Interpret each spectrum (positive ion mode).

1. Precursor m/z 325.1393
325.1399 45% <C15H21N2O6+ precursor>
278.0698 7%
264.7449 6%
260.0585 9%
213.0483 28%
211.1062 13%
172.0973 27% <C8H14NO3+>
166.0617 6%
156.0295 6% <C6H6NO4+>
154.0502 33% <C7H8NO3+>
140.0347 35% <C6H6NO3+>
130.0866 59% <C6H12NO2+>
126.0917 27% <C7H12NO+>
122.1526 5%
116.0709 18% <C5H10NO2+>
104.0531 9%
91.8886 7%
85.0649 8% <C5H9O+>
84.0810 100% <C5H10N+>
70.0655 18% <C4H8N+>
63.9139 4%
62.0487 4%
61.0112 24%
60.0449 6% <C2H6NO+>
56.0500 12% <C3H6N+>
Annotation: Ion formula probably C15H21N2O6+. Estimated probability 0.51. RT 54 s.

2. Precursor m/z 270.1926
270.1926 100% <C12H24N5O2+ precursor>
253.1661 17% <C12H21N4O2+ (NH3 lost)>
225.1711 2%
212.1479 12%
211.1445 84% <C11H19N2O2+ (CH5N3 lost)>
210.1603 3%
184.1529 2%
183.1497 26% <C10H19N2O+ (C2H5N3O lost)>
182.1659 3%
166.1227 2%
141.1026 2%
98.0602 7% <C5H8NO+>
86.0965 3%
70.0655 3%
60.0561 3%
Annotation: Tentatively cyclo(L-Leu-Arg), CC(C)CC1NC(=O)C(CCCNC(=N)N)NC1=O or a related isomer (C12H23N5O2, [M+H]+). Estimated probability 0.51. RT 46 s.
Candidates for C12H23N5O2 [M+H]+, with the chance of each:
cyclo(L-Leu-Arg), CC(C)CC1NC(=O)C(CCCNC(=N)N)NC1=O 0.36
CCC(C)C1NC(=O)C(CCCNC(=N)N)NC1=O (in silico) 0.08
something else 0.56

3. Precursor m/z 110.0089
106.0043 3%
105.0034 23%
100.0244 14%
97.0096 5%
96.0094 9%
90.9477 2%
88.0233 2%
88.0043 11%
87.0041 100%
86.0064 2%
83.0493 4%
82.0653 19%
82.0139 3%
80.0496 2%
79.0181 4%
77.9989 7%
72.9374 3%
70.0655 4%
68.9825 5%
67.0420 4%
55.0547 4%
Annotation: Probably not a sample metabolite as such: magnesium adduct ion, MgC3H4NO2+. Estimated probability 0.94. RT 42 s.

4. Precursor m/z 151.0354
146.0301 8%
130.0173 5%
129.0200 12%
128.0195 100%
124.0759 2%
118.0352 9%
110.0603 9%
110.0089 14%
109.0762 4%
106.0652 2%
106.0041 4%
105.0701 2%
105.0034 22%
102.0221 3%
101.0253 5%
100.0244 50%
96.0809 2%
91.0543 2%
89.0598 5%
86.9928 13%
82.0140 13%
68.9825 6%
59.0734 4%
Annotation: Probably not a sample metabolite as such: magnesium adduct ion, MgC5H7N2O2+. Estimated probability 0.79. RT 51 s.

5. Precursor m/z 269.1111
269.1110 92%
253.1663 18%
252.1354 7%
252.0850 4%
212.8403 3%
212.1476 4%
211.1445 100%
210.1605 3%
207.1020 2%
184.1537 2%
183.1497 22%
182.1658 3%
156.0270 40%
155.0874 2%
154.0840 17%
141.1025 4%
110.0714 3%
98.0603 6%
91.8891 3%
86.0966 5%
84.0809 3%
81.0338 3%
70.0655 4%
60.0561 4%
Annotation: C10H18N2NaO5+; most likely C10H18N2O5 as [M+Na]+. No structure assigned. RT 43 s.

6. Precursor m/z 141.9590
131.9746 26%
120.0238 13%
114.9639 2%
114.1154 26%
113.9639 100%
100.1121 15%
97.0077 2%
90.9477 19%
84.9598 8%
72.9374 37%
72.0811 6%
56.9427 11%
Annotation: Reads as inorganic or metal-containing ion. Estimated probability 0.80. RT 55 s.

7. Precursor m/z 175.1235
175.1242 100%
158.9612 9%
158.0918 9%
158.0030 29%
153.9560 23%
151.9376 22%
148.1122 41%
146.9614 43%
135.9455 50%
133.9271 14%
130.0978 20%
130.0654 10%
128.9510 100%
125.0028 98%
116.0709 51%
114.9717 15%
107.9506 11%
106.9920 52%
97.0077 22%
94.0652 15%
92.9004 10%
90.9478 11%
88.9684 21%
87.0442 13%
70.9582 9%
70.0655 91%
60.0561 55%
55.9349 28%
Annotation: Composition C11H15N2+; not identified further. Possibly formed in the source. Some main peaks are unassigned, so the spectrum may be mixed. RT 48 s.

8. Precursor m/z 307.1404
307.1402 100% <C14H19N4O4+ precursor>
289.1301 10% <C14H17N4O3+ (H2O lost)>
265.1302 23% <C12H17N4O3+ (C2H2O lost)>
261.2600 6%
220.1072 12%
204.1128 8% <C11H14N3O+>
202.0979 64% <C11H12N3O+>
192.0775 8% <C9H10N3O2+>
163.0683 6%
150.0664 12% <C7H8N3O+>
150.0586 7%
116.0708 10% <C5H10NO2+>
108.9099 6%
104.0803 7%
104.0529 15%
86.0965 15% <C5H12N+>
84.0809 13% <C5H10N+>
81.0338 11% <C5H5O+>
71.9601 6%
55.9686 7%
Annotation: Ion formula probably C14H19N4O4+. Estimated probability 0.84. RT 55 s.

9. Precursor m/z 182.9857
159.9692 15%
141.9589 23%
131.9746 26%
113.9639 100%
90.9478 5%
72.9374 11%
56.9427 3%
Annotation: Reads as inorganic or metal-containing ion. Estimated probability 0.80. RT 51 s.

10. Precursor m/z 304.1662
304.1657 91% <C16H22N3O3+ precursor>
240.1351 19% <C11H18N3O3+ (C5H4 lost)>
239.1394 8% <C12H19N2O3+ (C4H3N lost)>
201.1239 13% <C9H17N2O3+>
189.1241 12% <C8H17N2O3+>
173.0563 28%
172.0721 7% <C6H10N3O3+>
159.0922 8% <C10H11N2+>
145.0613 23% <C5H9N2O3+>
143.1185 24% <C7H15N2O+>
142.0864 8% <C7H12NO2+>
133.0765 23% <C8H9N2+>
132.1023 32% <C6H14NO2+>
130.0869 18% <C6H12NO2+>
129.0550 38% <C6H9O3+>
127.0507 18% <C5H7N2O2+>
118.0869 12% <C5H12NO2+>
110.9049 6%
91.8879 9%
90.9769 14%
87.1000 13%
86.0965 100% <C5H12N+>
84.9663 7%
84.0809 47% <C5H10N+>
72.0812 16% <C4H10N+>
70.0655 15% <C4H8N+>
70.0293 22% <C3H4NO+>
69.0703 14% <C5H9+>
Annotation: C16H22N3O3+; most likely C16H21N3O3 as [M+H]+. No structure assigned. This scan alone may not settle the call. Estimated probability 0.72. RT 45 s.

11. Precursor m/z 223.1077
223.1078 12% <C11H15N2O3+ precursor>
204.0769 12%
200.9727 34%
182.9622 9%
178.0727 12%
177.9569 24%
177.1026 13% <C10H13N2O+ (CH2O2 lost)>
174.9935 11%
172.9524 7%
167.0896 6%
166.0864 65% <C9H12NO2+ (C2H3NO lost)>
165.0548 17% <C9H9O3+ (C2H6N2 lost)>
164.9300 12%
159.9462 7%
156.9826 17%
155.9749 47%
142.8664 5%
141.9590 16%
137.9647 22%
134.0605 38% <C8H8NO+ (C3H7NO2 lost)>
132.9590 5%
131.9744 6%
121.0649 13% <C8H9O+>
120.0811 100% <C8H10N+>
119.0495 5% <C8H7O+>
113.9641 12%
93.0700 15% <C7H9+>
84.0809 5% <C5H10N+>
Annotation: Likely Glycyl-phenylalanine, NCC(=O)NC(Cc1ccccc1)C(=O)O or a close isomer (C11H14N2O3, [M+H]+). Estimated probability 0.86. RT 54 s.
Candidates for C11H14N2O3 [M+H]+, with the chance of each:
Glycyl-phenylalanine, NCC(=O)NC(Cc1ccccc1)C(=O)O 0.86
something else 0.14

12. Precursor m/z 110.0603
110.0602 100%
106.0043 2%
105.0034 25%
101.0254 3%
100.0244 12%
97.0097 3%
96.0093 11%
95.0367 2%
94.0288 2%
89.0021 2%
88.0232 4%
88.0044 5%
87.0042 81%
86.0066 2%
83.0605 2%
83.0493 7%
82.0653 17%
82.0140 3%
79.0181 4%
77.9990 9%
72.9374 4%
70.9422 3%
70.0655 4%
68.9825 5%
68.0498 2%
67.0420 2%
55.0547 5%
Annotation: Ion formula probably C6H8NO+. The call may need more than this one scan. Some main peaks are unassigned, so the spectrum may be mixed. RT 50 s.

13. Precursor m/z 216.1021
216.1018 18% <C13H14NO2+ precursor>
198.0768 25%
192.9778 3%
176.0574 3%
170.0812 4%
122.0686 8%
121.0650 100% <C8H9O+ (C5H5NO lost)>
116.0708 2%
101.0235 2%
96.0445 24% <C5H6NO+>
93.0699 4% <C7H9+>
80.9480 8%
72.0811 2%
70.0655 12% <C4H8N+>
Annotation: C13H14NO2+; most likely C13H13NO2 as [M+H]+. No structure assigned. Estimated probability 0.76. RT 48 s.
Candidates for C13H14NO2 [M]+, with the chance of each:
Oc1ccc(CC[n+]2cccc(O)c2)cc1 (in silico) 0.19
something else 0.81

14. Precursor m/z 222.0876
222.0874 89% <C10H12N3O3+ precursor>
205.0809 4%
204.0771 42% <C10H10N3O2+ (H2O lost)>
200.9732 12%
178.1228 5%
178.0726 29%
177.9567 7%
177.0744 7%
176.1076 3%
176.0708 32%
174.9931 4%
165.0552 5% <C9H9O3+ (CH3N3 lost)>
164.9300 9%
159.9460 4%
158.0600 10%
156.9826 5%
155.9749 13%
148.0761 8% <C9H10NO+ (CH2N2O2 lost)>
141.9590 9%
137.9645 5%
135.0636 9%
134.0604 100% <C8H8NO+ (C2H4N2O2 lost)>
132.0449 8% <C8H6NO+ (C2H6N2O2 lost)>
130.0655 25% <C9H8N+ (CH4N2O3 lost)>
121.0651 5% <C8H9O+>
113.9641 5%
108.0445 4%
84.0809 5%
Annotation: Ion formula probably C10H12N3O3+. The call may need more than this one scan. Estimated probability 0.78. RT 44 s.
Candidates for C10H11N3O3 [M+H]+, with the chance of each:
phorbatopsin B, NC1=NC(=O)C(C(O)c2ccc(O)cc2)N1 0.12
something else 0.88

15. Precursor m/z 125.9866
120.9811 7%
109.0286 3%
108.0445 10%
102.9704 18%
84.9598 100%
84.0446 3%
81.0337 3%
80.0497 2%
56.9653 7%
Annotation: Probably not a sample metabolite as such: calcium adduct ion, CaC3H4NO2+. Estimated probability 0.65. RT 46 s.

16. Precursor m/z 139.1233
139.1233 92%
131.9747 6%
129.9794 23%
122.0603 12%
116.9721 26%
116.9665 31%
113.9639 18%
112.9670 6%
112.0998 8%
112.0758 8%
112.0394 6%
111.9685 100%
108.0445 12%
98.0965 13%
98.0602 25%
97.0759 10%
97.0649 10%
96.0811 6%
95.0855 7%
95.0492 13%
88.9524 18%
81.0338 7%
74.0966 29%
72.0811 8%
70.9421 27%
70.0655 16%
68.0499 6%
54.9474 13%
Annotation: Ion formula probably C8H15N2+. The call may need more than this one scan. Some main peaks are unassigned, so the spectrum may be mixed. RT 56 s.

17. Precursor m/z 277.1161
277.1162 100% <C12H18N2NaO4+ precursor>
259.1058 8% <C12H16N2NaO3+ (H2O lost)>
233.0977 9%
232.1068 7%
232.0949 47% <C11H15NNaO3+ (CH3NO lost)>
231.1130 6%
215.9944 5%
212.8910 4%
211.1999 5%
149.0235 6% <C8H5O3+>
132.0659 51% <C5H10NO3+>
120.0809 36% <C8H10N+>
118.0501 4% <C4H8NO3+>
98.0621 5%
91.8892 5%
90.9767 5%
86.0602 5% <C4H8NO+>
86.0201 4%
72.0811 4% <C4H10N+>
70.0657 10% <C4H8N+>
69.8877 4%
65.9675 4%
Annotation: Ion formula probably C12H18N2NaO4+. This scan alone may not settle the call. Estimated probability 0.85. RT 46 s.

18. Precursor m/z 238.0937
238.0939 19% <C9H12N5O3+ precursor>
209.0113 2%
193.9305 4%
193.0921 10%
193.0726 2%
192.0885 100% <C8H10N5O+ (CH2O2 lost)>
192.0660 8%
184.2223 2%
175.1237 4%
152.0706 3%
150.0547 2%
149.1159 3%
148.1123 8%
146.0970 6%
142.8247 3%
133.0864 4%
130.0870 3%
125.9026 2%
100.0241 2%
91.8891 5%
91.8674 2%
89.0598 12% <C4H9O2+>
85.0288 2%
84.0809 5% <C5H10N+>
Annotation: Ion formula probably C9H12N5O3+. Estimated probability 0.80. RT 44 s.
Candidates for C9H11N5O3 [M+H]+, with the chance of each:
Sepiapterin, CC(O)C(=O)C1=Nc2c([nH]c(N)nc2=O)NC1 0.32
something else 0.68

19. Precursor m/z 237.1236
237.1229 7% <C12H17N2O3+ precursor>
202.1285 3%
193.0922 3%
193.0723 5%
192.0884 100%
192.0658 8% <C10H10NO3+ (C2H7N lost)>
178.0724 4%
176.1265 7%
176.1072 4% <C11H14NO+ (CH3NO2 lost)>
175.1233 75% <C11H15N2+ (CH2O3 lost)>
174.1492 3%
161.0006 3%
158.0968 15% <C11H12N+ (CH5NO3 lost)>
149.1155 8%
148.1124 76% <C10H14N+ (C2H3NO3 lost)>
146.0967 5% <C10H12N+ (C2H5NO3 lost)>
134.0971 5% <C9H12N+>
132.0813 4%
120.0810 5% <C8H10N+>
107.0857 4%
94.0651 7% <C6H8N+>
90.9768 5%
89.0596 8%
84.0810 15% <C5H10N+>
82.0653 3%
55.0548 3%
Annotation: Ion formula probably C12H17N2O3+. Estimated probability 0.78. RT 45 s.
Candidates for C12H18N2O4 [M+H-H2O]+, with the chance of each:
pyrraline, NC(CCCCn1c(C=O)ccc1CO)C(=O)O 0.23
something else 0.77

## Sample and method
Source: Mus musculus
Mass spectrometer: Q Exactive
Preparation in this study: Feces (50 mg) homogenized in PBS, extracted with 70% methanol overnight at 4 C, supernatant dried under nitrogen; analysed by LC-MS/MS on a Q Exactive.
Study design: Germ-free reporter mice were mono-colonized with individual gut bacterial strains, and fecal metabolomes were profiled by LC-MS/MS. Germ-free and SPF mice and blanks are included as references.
Material: feces
Treatment: mono-colonized with Bifidobacterium breve
Study: Mono-Colonized GF Reporter Mice
